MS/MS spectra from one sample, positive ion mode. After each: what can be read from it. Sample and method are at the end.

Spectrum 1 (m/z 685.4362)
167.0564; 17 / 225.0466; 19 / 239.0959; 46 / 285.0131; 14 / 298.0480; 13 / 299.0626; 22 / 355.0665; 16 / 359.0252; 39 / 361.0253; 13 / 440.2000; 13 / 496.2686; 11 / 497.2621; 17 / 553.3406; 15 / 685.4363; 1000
Ion formula probably C42H63NaO4P+. Another ion of the same compound would help confirm this. Retention 618 s.

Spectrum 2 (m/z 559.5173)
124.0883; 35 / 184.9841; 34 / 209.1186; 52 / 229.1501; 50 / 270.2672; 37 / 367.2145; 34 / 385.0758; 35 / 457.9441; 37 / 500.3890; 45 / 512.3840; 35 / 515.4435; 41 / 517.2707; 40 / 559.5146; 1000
The ion is C34H68N2NaO2+. Another ion of the same compound would help confirm this. Retention 624 s.

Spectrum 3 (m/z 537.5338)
225.0417; 32 / 281.2952; 140 C18H37N2+ / 282.2789; 1000 C18H36NO+ / 283.2824; 161 / 299.3054; 185 C18H39N2O+ / 300.3114; 43 / 310.3123; 21
Tentatively N-[2-(hexadecanoylamino)ethyl]hexadecanamide, CCCCCCCCCCCCCCCC(=O)NCCNC(=O)CCCCCCCCCCCCCCC or a related isomer (C34H68N2O2, [M+H]+). Class: Fatty Acyls. Retention 625 s.
Chance of each structure for C34H68N2O2 [M+H]+: N-[2-(hexadecanoylamino)ethyl]hexadecanamide, CCCCCCCCCCCCCCCC(=O)NCCNC(=O)CCCCCCCCCCCCCCC 68% | other 32%

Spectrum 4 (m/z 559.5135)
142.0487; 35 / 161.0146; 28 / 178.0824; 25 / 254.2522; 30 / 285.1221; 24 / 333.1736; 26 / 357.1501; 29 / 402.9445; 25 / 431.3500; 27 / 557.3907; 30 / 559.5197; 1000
Ion formula probably C34H68N2NaO2+. Another ion of the same compound would help confirm this. Retention 625 s.

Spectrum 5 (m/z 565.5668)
225.0428; 58 / 237.0838; 49 / 281.2955; 134 C18H37N2+ / 282.2794; 1000 C18H36NO+ / 283.2810; 215 / 284.2822; 73 / 299.0598; 66 / 299.3115; 167 / 309.3228; 125 / 310.3102; 815 C20H40NO+ / 311.3125; 227 / 312.3199; 49 / 327.3359; 191 C20H43N2O+ / 563.3727; 73
Likely N-[2-(hexadecanoylamino)ethyl]octadecanamide, CCCCCCCCCCCCCCCCCC(=O)NCCNC(=O)CCCCCCCCCCCCCCC or a close isomer (C36H72N2O2, [M+H]+). Retention 626 s.
Chance of each structure for C36H72N2O2 [M+H]+: N-[2-(hexadecanoylamino)ethyl]octadecanamide, CCCCCCCCCCCCCCCCCC(=O)NCCNC(=O)CCCCCCCCCCCCCCC 72% | other 28%

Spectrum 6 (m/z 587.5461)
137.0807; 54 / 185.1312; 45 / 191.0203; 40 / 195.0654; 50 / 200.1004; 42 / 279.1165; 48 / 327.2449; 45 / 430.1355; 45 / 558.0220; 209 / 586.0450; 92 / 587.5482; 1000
Ion formula probably C36H72N2NaO2+. Another ion of the same compound would help confirm this. Retention 632 s.

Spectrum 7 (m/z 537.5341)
281.2947; 120 C18H37N2+ / 282.2788; 1000 C18H36NO+ / 283.2816; 193 / 299.3052; 145 C18H39N2O+
Tentatively N-[2-(hexadecanoylamino)ethyl]hexadecanamide, CCCCCCCCCCCCCCCC(=O)NCCNC(=O)CCCCCCCCCCCCCCC or a related isomer (C34H68N2O2, [M+H]+). Class: Fatty Acyls. Retention 633 s.
Chance of each structure for C34H68N2O2 [M+H]+: N-[2-(hexadecanoylamino)ethyl]hexadecanamide, CCCCCCCCCCCCCCCC(=O)NCCNC(=O)CCCCCCCCCCCCCCC 68% | other 32%

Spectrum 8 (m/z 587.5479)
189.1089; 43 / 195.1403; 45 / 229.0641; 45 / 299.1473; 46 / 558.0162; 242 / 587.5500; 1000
The ion is C36H72N2NaO2+. Another ion of the same compound would help confirm this. Retention 633 s.

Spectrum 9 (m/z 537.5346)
281.2949; 135 C18H37N2+ / 282.2795; 1000 C18H36NO+ / 283.2831; 158 / 299.3067; 122 C18H39N2O+ / 300.3083; 31
Tentatively N-[2-(hexadecanoylamino)ethyl]hexadecanamide, CCCCCCCCCCCCCCCC(=O)NCCNC(=O)CCCCCCCCCCCCCCC or a related isomer (C34H68N2O2, [M+H]+). Class: Fatty Acyls. Retention 635 s.
Chance of each structure for C34H68N2O2 [M+H]+: N-[2-(hexadecanoylamino)ethyl]hexadecanamide, CCCCCCCCCCCCCCCC(=O)NCCNC(=O)CCCCCCCCCCCCCCC 68% | other 32%

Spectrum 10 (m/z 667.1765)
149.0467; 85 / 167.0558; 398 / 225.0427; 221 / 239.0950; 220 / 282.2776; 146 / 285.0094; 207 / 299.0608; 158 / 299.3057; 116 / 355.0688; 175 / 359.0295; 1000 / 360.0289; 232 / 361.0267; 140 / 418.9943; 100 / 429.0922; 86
Likely siloxane background ion. Retention 635 s.

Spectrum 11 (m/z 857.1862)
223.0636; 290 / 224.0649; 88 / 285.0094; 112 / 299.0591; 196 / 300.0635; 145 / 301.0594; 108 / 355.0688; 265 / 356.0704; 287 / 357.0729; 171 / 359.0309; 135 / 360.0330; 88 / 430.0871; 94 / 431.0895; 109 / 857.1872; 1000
Likely siloxane background ion. Retention 640 s.

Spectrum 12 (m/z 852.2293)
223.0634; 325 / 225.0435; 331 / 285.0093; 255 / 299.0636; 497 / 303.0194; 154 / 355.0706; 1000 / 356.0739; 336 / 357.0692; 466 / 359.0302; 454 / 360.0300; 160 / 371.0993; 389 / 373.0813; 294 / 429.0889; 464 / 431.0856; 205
Likely siloxane background ion. Retention 645 s.

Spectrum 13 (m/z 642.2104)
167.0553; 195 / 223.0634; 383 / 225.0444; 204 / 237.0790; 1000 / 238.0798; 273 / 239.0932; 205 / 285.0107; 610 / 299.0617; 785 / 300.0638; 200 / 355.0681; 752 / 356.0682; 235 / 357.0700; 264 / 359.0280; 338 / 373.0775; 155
Likely siloxane background ion. Retention 653 s.

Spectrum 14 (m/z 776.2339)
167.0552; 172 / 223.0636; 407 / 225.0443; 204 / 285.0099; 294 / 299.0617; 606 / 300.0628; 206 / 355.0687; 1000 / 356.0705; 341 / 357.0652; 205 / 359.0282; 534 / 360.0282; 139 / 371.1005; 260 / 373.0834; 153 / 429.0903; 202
Likely siloxane background ion. Retention 663 s.

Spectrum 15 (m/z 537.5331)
113.1002; 21 / 175.0167; 23 / 253.0406; 22 / 281.2947; 132 C18H37N2+ / 282.2792; 1000 C18H36NO+ / 283.2812; 158 / 284.2879; 28 / 299.3070; 191 C18H39N2O+ / 309.1005; 54 / 310.1043; 22 / 310.3111; 25 / 365.1665; 51 / 499.2682; 54 / 537.5280; 47
Tentatively N-[2-(hexadecanoylamino)ethyl]hexadecanamide, CCCCCCCCCCCCCCCC(=O)NCCNC(=O)CCCCCCCCCCCCCCC or a related isomer (C34H68N2O2, [M+H]+). Class: Fatty Acyls. Retention 668 s.
Chance of each structure for C34H68N2O2 [M+H]+: N-[2-(hexadecanoylamino)ethyl]hexadecanamide, CCCCCCCCCCCCCCCC(=O)NCCNC(=O)CCCCCCCCCCCCCCC 66% | other 34%

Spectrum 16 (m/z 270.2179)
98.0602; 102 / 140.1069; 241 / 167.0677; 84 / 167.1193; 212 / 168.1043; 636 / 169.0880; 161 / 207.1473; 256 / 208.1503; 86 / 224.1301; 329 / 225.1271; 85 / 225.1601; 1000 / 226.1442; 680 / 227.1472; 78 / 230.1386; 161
Ion formula probably C14H28N3O2+. A better scan would help confirm this. Some main peaks are unassigned, so the spectrum may be mixed. Retention 686 s.

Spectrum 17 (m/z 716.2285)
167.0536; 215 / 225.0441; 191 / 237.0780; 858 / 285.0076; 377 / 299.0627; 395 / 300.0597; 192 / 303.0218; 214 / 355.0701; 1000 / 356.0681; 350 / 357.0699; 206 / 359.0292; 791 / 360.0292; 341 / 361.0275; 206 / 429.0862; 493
Likely siloxane background ion. Retention 686 s.

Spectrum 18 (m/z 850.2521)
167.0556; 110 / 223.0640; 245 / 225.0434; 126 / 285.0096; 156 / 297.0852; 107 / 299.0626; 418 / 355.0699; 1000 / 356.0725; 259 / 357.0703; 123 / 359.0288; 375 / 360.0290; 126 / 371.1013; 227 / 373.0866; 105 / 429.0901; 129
Likely siloxane background ion. Retention 697 s.

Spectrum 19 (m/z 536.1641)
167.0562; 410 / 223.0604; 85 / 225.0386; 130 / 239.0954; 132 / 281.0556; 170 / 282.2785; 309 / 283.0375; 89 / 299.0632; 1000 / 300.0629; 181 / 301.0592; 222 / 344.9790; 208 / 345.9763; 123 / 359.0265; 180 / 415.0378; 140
Likely siloxane background ion. Retention 710 s.

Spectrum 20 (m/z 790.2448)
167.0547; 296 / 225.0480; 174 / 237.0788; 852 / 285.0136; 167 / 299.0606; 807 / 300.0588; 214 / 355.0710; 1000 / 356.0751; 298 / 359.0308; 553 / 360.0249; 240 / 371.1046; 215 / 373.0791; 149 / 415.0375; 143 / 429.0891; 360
Likely siloxane background ion. Retention 727 s.

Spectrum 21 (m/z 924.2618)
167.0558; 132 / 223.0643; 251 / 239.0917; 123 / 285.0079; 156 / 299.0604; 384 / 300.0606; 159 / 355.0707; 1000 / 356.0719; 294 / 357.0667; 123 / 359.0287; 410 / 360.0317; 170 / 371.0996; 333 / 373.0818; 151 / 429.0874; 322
Likely siloxane background ion. Retention 739 s.

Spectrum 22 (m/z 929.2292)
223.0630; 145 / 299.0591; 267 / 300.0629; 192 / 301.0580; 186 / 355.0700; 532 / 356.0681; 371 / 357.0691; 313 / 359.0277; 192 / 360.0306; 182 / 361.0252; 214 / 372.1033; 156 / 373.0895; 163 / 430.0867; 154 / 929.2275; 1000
Likely siloxane background ion. Retention 743 s.

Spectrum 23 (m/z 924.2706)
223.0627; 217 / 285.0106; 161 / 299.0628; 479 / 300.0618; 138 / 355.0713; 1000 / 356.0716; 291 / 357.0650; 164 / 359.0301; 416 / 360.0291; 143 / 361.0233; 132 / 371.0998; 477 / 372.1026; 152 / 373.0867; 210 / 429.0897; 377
Likely siloxane background ion. Retention 743 s.

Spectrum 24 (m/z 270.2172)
126.0892; 57 / 140.1077; 122 C8H14NO+ (loss of C6H14N2O) / 167.1175; 49 C9H15N2O+ (loss of C5H13NO) / 168.1023; 277 C9H14NO2+ (loss of C5H14N2) / 169.0921; 123 / 182.1218; 47 / 204.0618; 44 / 207.1487; 226 C12H19N2O+ (loss of C2H9NO) / 224.1288; 114 / 225.1594; 1000 C12H21N2O2+ (loss of C2H7N) / 226.0987; 43 / 226.1459; 305 / 227.1490; 63 / 270.2209; 60
Ion formula probably C14H28N3O2+. Retention 748 s.

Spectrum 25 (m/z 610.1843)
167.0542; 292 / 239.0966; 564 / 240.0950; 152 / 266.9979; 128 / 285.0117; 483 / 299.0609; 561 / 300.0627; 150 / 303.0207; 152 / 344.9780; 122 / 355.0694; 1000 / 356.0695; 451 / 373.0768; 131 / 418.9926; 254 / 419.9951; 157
Likely siloxane background ion. A better scan would help confirm this. Retention 755 s.

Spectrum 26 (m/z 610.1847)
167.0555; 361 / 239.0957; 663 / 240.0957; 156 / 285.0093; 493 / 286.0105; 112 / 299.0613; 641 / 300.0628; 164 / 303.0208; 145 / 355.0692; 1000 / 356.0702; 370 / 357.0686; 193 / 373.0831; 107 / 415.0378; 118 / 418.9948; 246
Likely siloxane background ion. A better scan would help confirm this. Retention 756 s.

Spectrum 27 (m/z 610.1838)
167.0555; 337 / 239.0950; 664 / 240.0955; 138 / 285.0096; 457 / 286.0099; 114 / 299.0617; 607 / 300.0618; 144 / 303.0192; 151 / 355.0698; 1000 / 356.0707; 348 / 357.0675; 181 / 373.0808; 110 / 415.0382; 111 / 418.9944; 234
Likely siloxane background ion. A better scan would help confirm this. Retention 758 s.

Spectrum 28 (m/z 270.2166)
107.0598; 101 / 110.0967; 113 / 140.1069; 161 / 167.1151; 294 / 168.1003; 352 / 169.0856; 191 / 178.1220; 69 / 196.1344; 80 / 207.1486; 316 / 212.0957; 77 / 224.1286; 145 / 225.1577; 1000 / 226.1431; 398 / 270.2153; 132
Ion formula probably C14H28N3O2+. A better scan would help confirm this. Retention 776 s.

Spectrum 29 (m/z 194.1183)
105.0749; 95 / 107.0509; 449 / 108.0524; 95 / 109.0789; 65 / 133.0674; 76 / 134.0751; 162 / 135.0447; 1000 C8H7O2+ (loss of C3H9N) / 136.0899; 81 / 148.0854; 62 / 150.1029; 95 / 151.1234; 51 / 152.0840; 123 C9H12O2+• / 152.1192; 81 / 194.1174; 241 precursor
The ion is C11H16NO2+. A better scan would help confirm this. Retention 783 s.

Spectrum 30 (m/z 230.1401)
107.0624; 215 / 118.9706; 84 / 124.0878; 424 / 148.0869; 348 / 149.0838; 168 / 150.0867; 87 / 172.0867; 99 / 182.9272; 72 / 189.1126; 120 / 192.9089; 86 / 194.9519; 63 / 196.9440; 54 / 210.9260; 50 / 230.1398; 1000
Ion formula probably C12H16N5+. Another ion of the same compound would help confirm this. Retention 792 s.

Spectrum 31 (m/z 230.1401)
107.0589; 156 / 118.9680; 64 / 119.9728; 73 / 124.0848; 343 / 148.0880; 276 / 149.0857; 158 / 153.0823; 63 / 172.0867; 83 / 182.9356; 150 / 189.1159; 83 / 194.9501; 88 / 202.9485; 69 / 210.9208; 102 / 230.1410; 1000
The ion is C12H16N5+. A better scan would help confirm this. Retention 794 s.

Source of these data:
Mass spectrometer: maXis
Study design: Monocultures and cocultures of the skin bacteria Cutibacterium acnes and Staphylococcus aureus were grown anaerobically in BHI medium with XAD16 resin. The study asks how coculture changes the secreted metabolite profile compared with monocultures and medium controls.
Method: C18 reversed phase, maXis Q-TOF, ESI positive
Run type: blank
Title: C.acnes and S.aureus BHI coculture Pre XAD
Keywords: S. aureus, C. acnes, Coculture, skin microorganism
